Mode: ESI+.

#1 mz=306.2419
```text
161.1311 : 0.12 = C12H17+
173.1346 : 0.14
203.1433 : 0.11 = C14H19O+
213.1595 : 0.08
229.1926 : 0.15
231.1725 : 0.09 = C16H23O+
271.2031 : 0.32 = C19H27O+
289.2150 : 1.00 = C19H29O2+
290.2182 : 0.16
306.2458 : 0.17 = C19H32NO2+ precursor
```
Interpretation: Ion formula probably C19H32NO2+. Estimated probability 0.85. Observed at 367 s.
Chance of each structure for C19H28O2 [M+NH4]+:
  9% androstanedione, CC12CCC3C(CCC4CC(=O)CCC43C)C1CCC2=O
  6% Trestolone, CC1CC2=CC(=O)CCC2C2CCC3(C)C(O)CCC3C12
  4% Normethandrone, CC1(O)CCC2C3CCC4=CC(=O)CCC4C3CCC21C
  81% other

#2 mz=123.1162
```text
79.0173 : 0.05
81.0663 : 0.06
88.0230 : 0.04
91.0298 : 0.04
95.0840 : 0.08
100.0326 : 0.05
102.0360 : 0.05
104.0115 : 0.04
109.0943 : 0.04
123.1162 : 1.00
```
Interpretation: Ion formula probably C9H15+. This scan alone may not settle the call. Observed at 385 s.

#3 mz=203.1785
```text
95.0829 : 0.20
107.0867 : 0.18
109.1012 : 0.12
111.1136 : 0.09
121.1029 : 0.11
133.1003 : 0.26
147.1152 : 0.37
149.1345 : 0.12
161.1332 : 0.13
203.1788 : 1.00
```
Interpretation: The ion is C15H23+. Observed at 369 s.

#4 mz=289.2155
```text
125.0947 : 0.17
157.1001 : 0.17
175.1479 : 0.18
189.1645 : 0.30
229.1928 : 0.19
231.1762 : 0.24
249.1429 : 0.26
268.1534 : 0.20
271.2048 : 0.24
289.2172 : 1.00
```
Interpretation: The ion is C19H29O2+. Observed at 365 s.

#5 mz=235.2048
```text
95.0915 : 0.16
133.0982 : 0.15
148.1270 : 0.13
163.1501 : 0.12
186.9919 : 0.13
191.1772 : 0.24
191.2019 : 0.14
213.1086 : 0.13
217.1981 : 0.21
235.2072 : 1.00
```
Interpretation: Not annotated. Observed at 388 s.

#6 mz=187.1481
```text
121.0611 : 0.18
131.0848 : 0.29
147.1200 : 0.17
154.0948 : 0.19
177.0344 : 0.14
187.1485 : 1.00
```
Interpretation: Ion formula probably C14H19+. Observed at 381 s.

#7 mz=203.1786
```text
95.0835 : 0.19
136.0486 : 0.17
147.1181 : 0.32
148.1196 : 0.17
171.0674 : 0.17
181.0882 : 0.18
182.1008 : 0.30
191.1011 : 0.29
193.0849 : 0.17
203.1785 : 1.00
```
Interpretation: The ion is C15H23+. This scan alone may not settle the call. Some main peaks are unassigned, so the spectrum may be mixed. Observed at 367 s.

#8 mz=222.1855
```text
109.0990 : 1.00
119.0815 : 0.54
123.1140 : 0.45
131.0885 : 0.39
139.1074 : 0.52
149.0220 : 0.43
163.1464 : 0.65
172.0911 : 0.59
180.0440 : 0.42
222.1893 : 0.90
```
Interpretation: Unknown. Observed at 377 s.

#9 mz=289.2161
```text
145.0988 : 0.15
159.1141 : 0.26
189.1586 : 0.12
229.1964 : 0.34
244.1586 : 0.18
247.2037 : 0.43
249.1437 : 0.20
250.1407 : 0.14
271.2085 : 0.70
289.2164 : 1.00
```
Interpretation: Ion formula probably C19H29O2+. Observed at 371 s.

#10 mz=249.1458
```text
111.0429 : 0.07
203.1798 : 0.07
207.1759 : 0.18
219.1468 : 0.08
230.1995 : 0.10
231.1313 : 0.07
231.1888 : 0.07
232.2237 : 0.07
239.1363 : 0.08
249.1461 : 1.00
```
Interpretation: No confident match or formula. Observed at 382 s.

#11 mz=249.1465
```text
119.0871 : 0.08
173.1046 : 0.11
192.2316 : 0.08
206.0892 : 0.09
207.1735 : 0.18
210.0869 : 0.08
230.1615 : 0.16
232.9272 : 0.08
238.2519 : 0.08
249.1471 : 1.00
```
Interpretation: Ion formula probably C15H21O3+. This spectrum alone may not be enough to confirm it. Observed at 380 s.

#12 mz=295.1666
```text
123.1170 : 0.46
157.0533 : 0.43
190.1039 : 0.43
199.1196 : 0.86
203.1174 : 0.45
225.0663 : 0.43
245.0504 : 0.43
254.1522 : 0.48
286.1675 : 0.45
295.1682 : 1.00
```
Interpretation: The ion is C18H24NaO2+. This ion alone may not settle the call. Some main peaks are unassigned, so the spectrum may be mixed. Observed at 391 s.

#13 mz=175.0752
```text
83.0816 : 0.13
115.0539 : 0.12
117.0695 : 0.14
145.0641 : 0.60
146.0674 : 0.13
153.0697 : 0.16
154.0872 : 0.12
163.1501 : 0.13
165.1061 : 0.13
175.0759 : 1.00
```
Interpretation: Ion formula probably C11H11O2+. Observed at 372 s.

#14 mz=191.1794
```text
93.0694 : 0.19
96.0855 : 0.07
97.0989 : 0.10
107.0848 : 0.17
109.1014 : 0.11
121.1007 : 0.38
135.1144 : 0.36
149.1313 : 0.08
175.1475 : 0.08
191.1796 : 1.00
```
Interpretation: The ion is C14H23+. Observed at 375 s.

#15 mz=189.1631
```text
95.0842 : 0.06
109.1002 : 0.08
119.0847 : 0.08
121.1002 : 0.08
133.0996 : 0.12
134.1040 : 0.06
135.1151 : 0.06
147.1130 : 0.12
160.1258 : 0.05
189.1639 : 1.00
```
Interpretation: Ion formula probably C14H21+. Observed at 389 s.

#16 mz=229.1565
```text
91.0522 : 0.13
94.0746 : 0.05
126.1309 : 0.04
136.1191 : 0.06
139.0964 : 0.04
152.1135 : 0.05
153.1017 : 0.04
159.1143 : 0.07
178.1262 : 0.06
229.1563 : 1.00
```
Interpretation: The ion is C14H22NaO+. This ion alone may not settle the call. Observed at 374 s.

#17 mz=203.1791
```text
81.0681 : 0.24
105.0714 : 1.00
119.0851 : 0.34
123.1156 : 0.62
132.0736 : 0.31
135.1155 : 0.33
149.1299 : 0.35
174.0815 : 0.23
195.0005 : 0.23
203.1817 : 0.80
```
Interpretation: Neutral losses: C5H8 to 135.1155. Observed at 383 s.

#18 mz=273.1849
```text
171.1151 : 0.04
199.1120 : 0.04 = C14H15O+
213.1256 : 0.04 = C15H17O+
225.1276 : 0.07 = C16H17O+
227.1781 : 0.03 = C17H23+
240.1488 : 0.06
255.1743 : 0.54 = C18H23O+
255.2312 : 0.03
256.1750 : 0.09
273.1845 : 1.00 = C18H25O2+ precursor
```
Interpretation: Likely formula C18H24O2 ([M+H]+, ion C18H25O2+). Estimated probability 0.80. Observed at 381 s.
Chance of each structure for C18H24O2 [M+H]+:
  15% Galaxolidone, CC1COC(=O)c2cc3c(cc21)C(C)(C)C(C)C3(C)C
  85% other

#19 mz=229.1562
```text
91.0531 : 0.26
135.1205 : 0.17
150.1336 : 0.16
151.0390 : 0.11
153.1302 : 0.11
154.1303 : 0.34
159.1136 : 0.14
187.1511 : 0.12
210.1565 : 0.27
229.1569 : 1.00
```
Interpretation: The ion is C14H22NaO+. This ion alone may not settle the call. Observed at 388 s.

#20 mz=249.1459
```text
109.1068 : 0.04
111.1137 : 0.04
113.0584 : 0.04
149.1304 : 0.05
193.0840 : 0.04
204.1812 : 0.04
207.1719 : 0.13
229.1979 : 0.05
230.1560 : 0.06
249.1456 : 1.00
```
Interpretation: Neutral losses: C4H8 to 193.0840. Observed at 385 s.

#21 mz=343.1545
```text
105.0325 : 0.27 = C7H5O+
162.9726 : 0.03
163.0752 : 1.00 = C10H11O2+
164.0788 : 0.22
169.0973 : 0.04
210.1329 : 0.03
239.0412 : 0.03
241.1358 : 0.04
242.0721 : 0.04
255.1391 : 0.04
```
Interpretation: [M+H]+ of C20H22O5; best candidate, uncertain: Di(propylene glycol) dibenzoate, CC(COCC(C)OC(=O)c1ccccc1)OC(=O)c1ccccc1. This scan alone may not settle the call. Estimated probability 0.65. Observed at 381 s.
Chance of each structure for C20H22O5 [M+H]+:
  65% Di(propylene glycol) dibenzoate, CC(COCC(C)OC(=O)c1ccccc1)OC(=O)c1ccccc1
  3% 3-(3-benzoyloxypropoxy)propyl benzoate, O=C(OCCCOCCCOC(=O)c1ccccc1)c1ccccc1
  32% other

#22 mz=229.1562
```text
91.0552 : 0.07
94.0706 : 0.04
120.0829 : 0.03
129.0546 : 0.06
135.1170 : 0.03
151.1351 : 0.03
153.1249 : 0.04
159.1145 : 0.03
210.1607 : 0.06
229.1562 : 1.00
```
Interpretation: The ion is C14H22NaO+. This ion alone may not settle the call. Observed at 372 s.

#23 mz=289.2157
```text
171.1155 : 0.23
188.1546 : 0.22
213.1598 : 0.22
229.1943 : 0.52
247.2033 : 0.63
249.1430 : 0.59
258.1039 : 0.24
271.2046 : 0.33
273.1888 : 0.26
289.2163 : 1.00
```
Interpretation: Ion formula probably C19H29O2+. Some main peaks are unassigned, so the spectrum may be mixed. Observed at 383 s.

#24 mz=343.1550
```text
84.0413 : 0.01
105.0325 : 0.23 = C7H5O+
106.0378 : 0.03
126.9204 : 0.01
127.9775 : 0.02
163.0753 : 1.00 = C10H11O2+
164.0782 : 0.11
165.0861 : 0.02
225.0993 : 0.02
242.0722 : 0.01
```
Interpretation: [M+H]+ of C20H22O5; best candidate, uncertain: Di(propylene glycol) dibenzoate, CC(COCC(C)OC(=O)c1ccccc1)OC(=O)c1ccccc1. This scan alone may not settle the call. Estimated probability 0.65. Observed at 379 s.
Chance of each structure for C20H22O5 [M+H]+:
  65% Di(propylene glycol) dibenzoate, CC(COCC(C)OC(=O)c1ccccc1)OC(=O)c1ccccc1
  3% 3-(3-benzoyloxypropoxy)propyl benzoate, O=C(OCCCOCCCOC(=O)c1ccccc1)c1ccccc1
  32% other

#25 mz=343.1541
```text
105.0332 : 0.28 = C7H5O+
105.0725 : 0.10
106.0345 : 0.10
163.0754 : 1.00 = C10H11O2+
164.0785 : 0.09
191.0574 : 0.13
218.0884 : 0.09
232.1144 : 0.10
323.1688 : 0.10
327.2127 : 0.10
```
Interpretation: [M+H]+ of C20H22O5; probably Di(propylene glycol) dibenzoate, CC(COCC(C)OC(=O)c1ccccc1)OC(=O)c1ccccc1 or a near isomer. Estimated probability 0.74. Observed at 370 s.
Chance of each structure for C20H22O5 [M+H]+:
  43% Di(propylene glycol) dibenzoate, CC(COCC(C)OC(=O)c1ccccc1)OC(=O)c1ccccc1
  7% 3-(3-benzoyloxypropoxy)propyl benzoate, O=C(OCCCOCCCOC(=O)c1ccccc1)c1ccccc1
  6% 2-(2-benzoyloxypropoxy)propyl benzoate, CC(COC(=O)c1ccccc1)OCC(C)OC(=O)c1ccccc1
  44% other

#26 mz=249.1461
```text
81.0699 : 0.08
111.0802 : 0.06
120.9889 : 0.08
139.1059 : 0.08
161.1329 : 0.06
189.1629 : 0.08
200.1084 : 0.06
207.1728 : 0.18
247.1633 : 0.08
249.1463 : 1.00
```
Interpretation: The ion is C13H22NaO3+. This ion alone may not settle the call. Observed at 378 s.

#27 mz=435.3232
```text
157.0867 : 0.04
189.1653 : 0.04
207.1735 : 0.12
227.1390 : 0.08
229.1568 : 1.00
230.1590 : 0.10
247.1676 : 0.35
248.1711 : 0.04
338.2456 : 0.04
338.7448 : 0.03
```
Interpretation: Formula candidates: C25H43N2O4+ 0.38. Observed at 391 s.

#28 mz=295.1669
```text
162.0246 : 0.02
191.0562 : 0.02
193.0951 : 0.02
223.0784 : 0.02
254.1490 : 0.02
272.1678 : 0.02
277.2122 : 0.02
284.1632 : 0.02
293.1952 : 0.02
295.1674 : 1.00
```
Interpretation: Ion formula probably C18H24NaO2+. This ion alone may not settle the call. Observed at 389 s.

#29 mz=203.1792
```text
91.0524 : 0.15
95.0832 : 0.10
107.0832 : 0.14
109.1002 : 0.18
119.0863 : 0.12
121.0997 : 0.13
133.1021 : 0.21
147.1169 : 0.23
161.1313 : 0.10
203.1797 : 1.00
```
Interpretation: The ion is C15H23+. Observed at 364 s.

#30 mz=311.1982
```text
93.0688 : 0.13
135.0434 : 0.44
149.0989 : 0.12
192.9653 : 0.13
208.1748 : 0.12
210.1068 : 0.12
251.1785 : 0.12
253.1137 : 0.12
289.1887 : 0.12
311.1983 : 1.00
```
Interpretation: Ion formula probably C19H28NaO2+. This ion alone may not settle the call. Observed at 384 s.

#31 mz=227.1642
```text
93.0691 : 0.19 = C7H9+
135.1167 : 0.73 = C10H15+
139.0748 : 0.17 = C8H11O2+
149.1321 : 0.60 = C11H17+
151.1108 : 0.23 = C10H15O+
153.1273 : 0.78 = C10H17O+
177.1268 : 0.47 = C12H17O+
209.1537 : 1.00 = C13H21O2+
210.1560 : 0.20
227.1614 : 0.36 = C13H23O3+ precursor
```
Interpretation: Tentatively Methyl dihydrojasmonate, CCCCCC1C(=O)CCC1CC(=O)OC or a related isomer (C13H22O3, [M+H]+). Estimated probability 0.65. Observed at 371 s.

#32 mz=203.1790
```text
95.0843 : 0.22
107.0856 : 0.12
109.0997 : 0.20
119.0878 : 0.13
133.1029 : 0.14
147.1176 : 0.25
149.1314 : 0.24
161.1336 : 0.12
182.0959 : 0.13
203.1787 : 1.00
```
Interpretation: The ion is C15H23+. Observed at 381 s.

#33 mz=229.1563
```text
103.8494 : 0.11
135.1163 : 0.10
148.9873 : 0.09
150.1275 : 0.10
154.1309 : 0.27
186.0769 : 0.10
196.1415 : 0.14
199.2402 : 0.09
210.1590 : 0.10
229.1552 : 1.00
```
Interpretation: The ion is C14H22NaO+. This ion alone may not settle the call. Observed at 391 s.

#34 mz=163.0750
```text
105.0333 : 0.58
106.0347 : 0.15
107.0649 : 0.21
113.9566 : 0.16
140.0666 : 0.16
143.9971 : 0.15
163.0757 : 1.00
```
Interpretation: Likely formula C10H10O2 ([M+H]+, ion C10H11O2+). Observed at 381 s.

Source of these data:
Species named by the depositors: Homo sapiens
MS platform: maXis
Preparation in this study: Products extracted in 50:50 ethanol/water, dried, resuspended with internal standards (fluconazole, amitriptyline); UPLC C18 column, maXis Q-TOF, positive ESI, data-dependent MS/MS, m/z 80-2000.
This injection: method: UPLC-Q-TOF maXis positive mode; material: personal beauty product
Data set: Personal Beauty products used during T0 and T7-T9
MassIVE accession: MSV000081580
